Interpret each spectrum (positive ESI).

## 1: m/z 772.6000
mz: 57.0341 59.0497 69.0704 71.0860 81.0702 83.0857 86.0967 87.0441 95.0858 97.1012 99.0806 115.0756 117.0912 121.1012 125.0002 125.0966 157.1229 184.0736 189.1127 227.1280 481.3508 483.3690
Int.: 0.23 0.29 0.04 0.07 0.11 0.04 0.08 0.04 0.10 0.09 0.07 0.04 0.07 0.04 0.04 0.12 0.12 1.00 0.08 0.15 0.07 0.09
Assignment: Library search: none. No confident formula. Low-mass fragments fit 157.1229 C9H17O2+, 117.0912 C6H13O2+, 99.0806 C6H11O+, 97.1012 C7H13+, 95.0858 C7H11+, 86.0967 C5H12N+, 81.0702 C6H9+, 71.0860 C5H11+, 59.0497 C3H7O+, 57.0341 C3H5O+. Observed at 426 s.

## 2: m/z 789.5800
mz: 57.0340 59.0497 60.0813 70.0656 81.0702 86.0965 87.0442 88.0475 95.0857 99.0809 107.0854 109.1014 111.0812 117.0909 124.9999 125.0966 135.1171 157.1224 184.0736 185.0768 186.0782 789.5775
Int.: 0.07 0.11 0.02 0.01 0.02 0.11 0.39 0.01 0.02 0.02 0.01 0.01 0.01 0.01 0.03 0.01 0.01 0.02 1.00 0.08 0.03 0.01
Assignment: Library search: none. No confident formula. Low-mass fragments fit 87.0442 C4H7O2+, 86.0965 C5H12N+, 59.0497 C3H7O+, 57.0340 C3H5O+. Observed at 427 s.

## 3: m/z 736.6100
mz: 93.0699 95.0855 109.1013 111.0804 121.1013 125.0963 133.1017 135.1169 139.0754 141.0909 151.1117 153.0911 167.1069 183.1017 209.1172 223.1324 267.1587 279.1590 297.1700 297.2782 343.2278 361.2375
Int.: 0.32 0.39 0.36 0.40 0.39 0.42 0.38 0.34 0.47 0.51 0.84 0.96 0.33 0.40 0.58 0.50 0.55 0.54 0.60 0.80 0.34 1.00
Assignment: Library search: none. Tentative formulas, best first: C44H82NO7+, score 0.64. Top candidate: [M+H]+ of C44H81NO7. Under C44H82NO7+: fragments: 361.2375 C22H33O4+, 343.2278 C22H31O3+, 297.2782 C19H37O2+, 297.1700 C16H25O5+, 279.1590 C16H23O4+, 267.1587 C15H23O4+, 223.1324 C13H19O3+, 209.1172 C12H17O3+, 183.1017 C10H15O3+, 167.1069 C10H15O2+, 153.0911 C9H13O2+, 151.1117 C10H15O+, 141.0909 C8H13O2+, 139.0754 C8H11O2+, 135.1169 C10H15+, 111.0804 C7H11O+, 109.1013 C8H13+, 95.0855 C7H11+, 93.0699 C7H9+. Observed at 427 s.

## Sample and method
Species: Homo sapiens
MS platform: Q Exactive
Method: C18 positive ESI, Q Exactive
Material: arm skin
Extract: ethanol-water (9:1)
Clinical group: healthy
Title: Amerindians UrbanizationGradient
Keywords: feces, urine, skin, urban
Repository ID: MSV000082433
